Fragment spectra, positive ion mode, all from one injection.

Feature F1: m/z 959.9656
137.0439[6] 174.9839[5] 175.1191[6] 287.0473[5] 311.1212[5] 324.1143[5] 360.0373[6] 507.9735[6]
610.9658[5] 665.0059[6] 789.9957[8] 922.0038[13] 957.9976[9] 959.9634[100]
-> Formula: undetermined. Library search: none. RT = 25 s

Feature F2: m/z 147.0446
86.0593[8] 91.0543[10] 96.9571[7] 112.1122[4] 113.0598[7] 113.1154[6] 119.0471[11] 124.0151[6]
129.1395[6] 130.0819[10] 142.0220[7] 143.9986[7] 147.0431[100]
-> Tentative composition C9H7O2+. The call may need more than this one scan. RT = 81 s

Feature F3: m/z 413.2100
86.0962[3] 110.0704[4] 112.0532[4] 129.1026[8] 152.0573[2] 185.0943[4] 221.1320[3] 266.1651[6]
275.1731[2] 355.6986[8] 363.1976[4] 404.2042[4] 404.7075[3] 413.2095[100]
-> Fragments with one fitting formula: 129.1026 C6H13N2O+, 86.0962 C5H12N+. Often a marker: 86.0962 (leucine or isoleucine immonium); isomers are possible. Formula: undetermined. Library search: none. RT = 84 s

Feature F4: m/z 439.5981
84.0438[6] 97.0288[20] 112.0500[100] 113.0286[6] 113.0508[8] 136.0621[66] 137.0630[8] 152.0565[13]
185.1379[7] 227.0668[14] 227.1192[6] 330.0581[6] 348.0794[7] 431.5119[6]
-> Fragments with one fitting formula: 136.0621 C5H6N5+, 112.0500 C4H6N3O+, 97.0288 C5H5O2+. Often a marker: 136.0621 (protonated adenine); isomers are possible. Formula: undetermined. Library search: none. RT = 84 s

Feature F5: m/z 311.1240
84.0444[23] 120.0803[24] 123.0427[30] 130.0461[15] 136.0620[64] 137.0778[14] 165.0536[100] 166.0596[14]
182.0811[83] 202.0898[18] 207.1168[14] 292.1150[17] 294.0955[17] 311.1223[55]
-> Mass differences fit C5H7NO3 to 182.0811. Peaks explained: 182.0811 C9H12NO3+, 120.0803 C8H10N+, 84.0444 C4H6NO+. The ion is C14H19N2O6+. RT = 85 s

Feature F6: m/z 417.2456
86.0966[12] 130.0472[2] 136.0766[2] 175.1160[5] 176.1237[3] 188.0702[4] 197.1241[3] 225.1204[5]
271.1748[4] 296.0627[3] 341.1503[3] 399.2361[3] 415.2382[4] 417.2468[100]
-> Fragments with one fitting formula: 86.0966 C5H12N+. Often a marker: 86.0966 (leucine or isoleucine immonium); isomers are possible. Formula: undetermined. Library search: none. RT = 92 s

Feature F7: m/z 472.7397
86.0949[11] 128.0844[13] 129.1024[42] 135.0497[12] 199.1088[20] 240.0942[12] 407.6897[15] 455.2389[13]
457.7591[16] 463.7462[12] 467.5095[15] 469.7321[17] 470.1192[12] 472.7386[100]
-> Fragments with one fitting formula: 129.1024 C6H13N2O+. Formula: undetermined. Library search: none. RT = 97 s

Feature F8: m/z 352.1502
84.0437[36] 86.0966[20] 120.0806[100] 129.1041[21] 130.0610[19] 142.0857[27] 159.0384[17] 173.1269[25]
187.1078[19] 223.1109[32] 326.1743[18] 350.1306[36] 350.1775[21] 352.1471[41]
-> Peaks explained: 187.1078 C8H15N2O3+, 142.0857 C7H12NO2+, 130.0610 C4H8N3O2+, 120.0806 C8H10N+, 86.0966 C5H12N+, 84.0437 C4H6NO+. Tentative composition C16H22N3O6+. Estimated probability 0.56. RT = 99 s.
Possible structures for C16H21N3O6 [M+H]+ (probability): Glu-Gly-Phe, NC(CCC(=O)O)C(=O)NCC(=O)NC(Cc1ccccc1)C(=O)O 15% | Glu-Phe-Gly, NC(CCC(=O)O)C(=O)NC(Cc1ccccc1)C(=O)NCC(=O)O 8% | Phe-Gly-Glu, NC(Cc1ccccc1)C(=O)NCC(=O)NC(CCC(=O)O)C(=O)O 4% | Phe-Glu-Gly, NC(Cc1ccccc1)C(=O)NC(CCC(=O)O)C(=O)NCC(=O)O 4% | not listed 69%

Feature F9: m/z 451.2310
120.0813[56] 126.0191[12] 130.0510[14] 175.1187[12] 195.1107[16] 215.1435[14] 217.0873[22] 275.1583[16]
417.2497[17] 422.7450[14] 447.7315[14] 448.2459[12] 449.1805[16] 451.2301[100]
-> Fragments with one fitting formula: 126.0191 C5H4NO3+, 120.0813 C8H10N+. Often a marker: 120.0813 (phenylalanine immonium); isomers are possible. Formula: undetermined. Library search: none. RT = 100 s

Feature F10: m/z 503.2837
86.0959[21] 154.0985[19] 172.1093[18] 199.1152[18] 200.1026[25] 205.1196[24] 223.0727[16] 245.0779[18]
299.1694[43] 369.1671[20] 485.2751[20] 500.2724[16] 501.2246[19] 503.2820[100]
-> Fragments with one fitting formula: 86.0959 C5H12N+. Often a marker: 86.0959 (leucine or isoleucine immonium); isomers are possible. Candidate ion formulas, none certain: C24H40N4NaO6+, score 0.18. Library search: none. RT = 104 s

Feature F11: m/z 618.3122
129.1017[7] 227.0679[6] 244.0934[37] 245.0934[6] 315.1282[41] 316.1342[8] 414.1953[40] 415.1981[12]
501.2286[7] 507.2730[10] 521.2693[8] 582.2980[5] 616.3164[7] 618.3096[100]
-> Formula: undetermined. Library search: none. RT = 106 s

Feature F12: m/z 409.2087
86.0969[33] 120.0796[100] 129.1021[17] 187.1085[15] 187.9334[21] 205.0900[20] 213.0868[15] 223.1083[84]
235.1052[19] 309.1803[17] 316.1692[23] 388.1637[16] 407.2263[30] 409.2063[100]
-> Tentative composition C19H29N4O6+. RT = 114 s

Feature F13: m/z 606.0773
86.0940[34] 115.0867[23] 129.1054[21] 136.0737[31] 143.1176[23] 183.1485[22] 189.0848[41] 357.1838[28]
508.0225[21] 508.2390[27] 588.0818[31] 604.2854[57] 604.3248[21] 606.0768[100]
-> Fragments with one fitting formula: 143.1176 C7H15N2O+, 115.0867 C5H11N2O+. Formula: undetermined. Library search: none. RT = 115 s

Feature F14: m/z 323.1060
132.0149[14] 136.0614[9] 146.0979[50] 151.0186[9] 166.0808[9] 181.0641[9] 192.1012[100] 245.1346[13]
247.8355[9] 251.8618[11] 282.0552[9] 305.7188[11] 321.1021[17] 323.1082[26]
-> Fragments with one fitting formula: 136.0614 C5H6N5+. Formula: undetermined. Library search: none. RT = 124 s

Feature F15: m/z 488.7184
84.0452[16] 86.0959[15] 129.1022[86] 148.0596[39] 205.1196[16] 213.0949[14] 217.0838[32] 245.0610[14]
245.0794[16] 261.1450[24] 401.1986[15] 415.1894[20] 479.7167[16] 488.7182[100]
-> Fragments with one fitting formula: 129.1022 C6H13N2O+, 86.0959 C5H12N+. Often a marker: 86.0959 (leucine or isoleucine immonium); isomers are possible. Formula: undetermined. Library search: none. RT = 128 s

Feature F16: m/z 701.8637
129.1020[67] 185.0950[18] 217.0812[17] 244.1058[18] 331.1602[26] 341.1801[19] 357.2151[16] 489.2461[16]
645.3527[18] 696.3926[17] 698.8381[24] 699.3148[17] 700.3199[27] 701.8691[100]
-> Fragments with one fitting formula: 129.1020 C6H13N2O+. Formula: undetermined. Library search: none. RT = 129 s

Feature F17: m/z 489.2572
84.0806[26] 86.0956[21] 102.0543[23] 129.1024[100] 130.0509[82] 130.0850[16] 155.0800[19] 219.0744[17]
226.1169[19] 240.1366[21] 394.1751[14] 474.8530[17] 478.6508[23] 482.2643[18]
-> Fragments with one fitting formula: 129.1024 C6H13N2O+, 84.0806 C5H10N+. Often a marker: 84.0806 (lysine or pipecolate immonium); isomers are possible. Formula: undetermined. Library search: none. RT = 130 s

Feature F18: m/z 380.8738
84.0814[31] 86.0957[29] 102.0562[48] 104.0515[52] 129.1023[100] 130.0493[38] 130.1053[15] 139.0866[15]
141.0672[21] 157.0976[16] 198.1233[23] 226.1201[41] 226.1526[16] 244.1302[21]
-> Fragments with one fitting formula: 157.0976 C7H13N2O2+, 129.1023 C6H13N2O+, 84.0814 C5H10N+. Often a marker: 84.0814 (lysine or pipecolate immonium); isomers are possible. Formula: undetermined. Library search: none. RT = 131 s

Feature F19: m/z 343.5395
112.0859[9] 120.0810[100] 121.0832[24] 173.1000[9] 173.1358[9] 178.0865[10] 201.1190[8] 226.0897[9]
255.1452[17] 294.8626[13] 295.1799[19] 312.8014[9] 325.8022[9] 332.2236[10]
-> Fragments with one fitting formula: 120.0810 C8H10N+. Often a marker: 120.0810 (phenylalanine immonium); isomers are possible. Formula: undetermined. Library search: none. RT = 132 s

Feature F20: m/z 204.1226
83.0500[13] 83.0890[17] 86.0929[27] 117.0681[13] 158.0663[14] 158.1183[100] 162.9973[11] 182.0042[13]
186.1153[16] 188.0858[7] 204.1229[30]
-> Tentative composition C9H18NO4+. Likely class: Carboxylic acids and derivatives. Estimated probability 0.83. RT = 135 s

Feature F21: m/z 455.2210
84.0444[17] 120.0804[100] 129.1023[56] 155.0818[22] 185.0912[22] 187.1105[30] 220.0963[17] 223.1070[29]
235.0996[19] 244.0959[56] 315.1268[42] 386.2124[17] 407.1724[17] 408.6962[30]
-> Fragments with one fitting formula: 155.0818 C7H11N2O2+, 129.1023 C6H13N2O+, 120.0804 C8H10N+. Often a marker: 120.0804 (phenylalanine immonium); isomers are possible. Formula: undetermined. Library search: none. RT = 147 s

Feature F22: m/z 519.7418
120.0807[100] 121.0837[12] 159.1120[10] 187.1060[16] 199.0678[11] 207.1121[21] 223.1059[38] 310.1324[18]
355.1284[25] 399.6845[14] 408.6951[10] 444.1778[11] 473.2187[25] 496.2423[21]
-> Fragments with one fitting formula: 120.0807 C8H10N+. Often a marker: 120.0807 (phenylalanine immonium); isomers are possible. Formula: undetermined. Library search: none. RT = 148 s

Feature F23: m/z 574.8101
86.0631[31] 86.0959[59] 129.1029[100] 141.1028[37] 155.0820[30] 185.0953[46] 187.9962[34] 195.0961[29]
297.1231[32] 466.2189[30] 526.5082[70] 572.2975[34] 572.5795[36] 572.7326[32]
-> Fragments with one fitting formula: 141.1028 C7H13N2O+, 129.1029 C6H13N2O+, 86.0959 C5H12N+. Often a marker: 86.0959 (leucine or isoleucine immonium); isomers are possible. Formula: undetermined. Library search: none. RT = 148 s

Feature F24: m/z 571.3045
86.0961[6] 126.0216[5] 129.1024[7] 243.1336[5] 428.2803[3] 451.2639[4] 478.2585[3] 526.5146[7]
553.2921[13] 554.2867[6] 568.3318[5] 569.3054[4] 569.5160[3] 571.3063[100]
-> Mass differences fit H2O to 553.2921. Fragments with one fitting formula: 129.1024 C6H13N2O+, 86.0961 C5H12N+. Often a marker: 86.0961 (leucine or isoleucine immonium); isomers are possible. Formula: undetermined. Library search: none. RT = 172 s

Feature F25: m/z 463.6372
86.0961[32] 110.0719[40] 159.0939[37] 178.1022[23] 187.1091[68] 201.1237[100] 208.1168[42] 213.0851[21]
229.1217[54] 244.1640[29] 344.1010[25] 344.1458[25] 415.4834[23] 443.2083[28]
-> Fragments with one fitting formula: 86.0961 C5H12N+. Often a marker: 86.0961 (leucine or isoleucine immonium); isomers are possible. Formula: undetermined. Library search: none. RT = 180 s

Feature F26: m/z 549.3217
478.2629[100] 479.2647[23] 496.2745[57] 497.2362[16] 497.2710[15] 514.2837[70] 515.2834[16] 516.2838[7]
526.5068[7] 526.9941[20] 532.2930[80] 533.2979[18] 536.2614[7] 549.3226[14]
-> Mass differences fit H2O + NH3 to 514.2837. Tentative composition C26H49N2O8S+. This ion alone may not settle the call. Estimated probability 0.74. RT = 225 s

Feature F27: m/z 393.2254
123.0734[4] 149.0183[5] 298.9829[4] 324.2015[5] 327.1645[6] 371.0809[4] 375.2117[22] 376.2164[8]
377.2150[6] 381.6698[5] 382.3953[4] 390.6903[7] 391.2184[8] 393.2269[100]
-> Tentative composition C20H34NaO6+. RT = 227 s

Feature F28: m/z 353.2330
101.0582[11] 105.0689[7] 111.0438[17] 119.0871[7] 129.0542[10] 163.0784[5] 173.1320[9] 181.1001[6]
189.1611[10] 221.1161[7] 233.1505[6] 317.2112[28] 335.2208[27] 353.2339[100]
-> Mass differences fit 2 H2O to 317.2112. Fragment formulas: 335.2208 C20H31O4+, 317.2112 C20H29O3+. The ion is C20H33O5+. RT = 227 s

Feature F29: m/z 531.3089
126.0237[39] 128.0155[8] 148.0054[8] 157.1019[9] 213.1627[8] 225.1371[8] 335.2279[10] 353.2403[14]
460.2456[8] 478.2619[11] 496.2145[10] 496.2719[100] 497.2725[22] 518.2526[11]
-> Mass differences fit H2O + NH3 to 496.2719. Tentative composition C26H47N2O7S+. This ion alone may not settle the call. Estimated probability 0.66. RT = 231 s

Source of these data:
Organism: Mus musculus
Instrument: maXis
Preparation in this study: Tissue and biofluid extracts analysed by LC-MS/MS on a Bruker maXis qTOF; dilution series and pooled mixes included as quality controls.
Sample: material: small intestine; treatment: poly I:C, no Streptococcus
Title: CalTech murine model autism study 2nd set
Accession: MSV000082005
